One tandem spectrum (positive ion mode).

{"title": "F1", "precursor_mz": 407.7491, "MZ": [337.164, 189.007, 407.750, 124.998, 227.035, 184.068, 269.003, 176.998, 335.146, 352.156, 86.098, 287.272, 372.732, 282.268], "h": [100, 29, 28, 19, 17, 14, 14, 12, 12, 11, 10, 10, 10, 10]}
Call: No formula scored well. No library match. Elutes at 11.2 min.

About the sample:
Organism or sample type: Mus musculus
MS platform: maXis
Material: feces
Health: NASH, obesity, HCC
Extract: ethanol-water (9:1)
Antibiotics: none
Strain: C57Bl/6
Genotype: wild type
Treatment: high-fat diet
Time: 11 months
Method: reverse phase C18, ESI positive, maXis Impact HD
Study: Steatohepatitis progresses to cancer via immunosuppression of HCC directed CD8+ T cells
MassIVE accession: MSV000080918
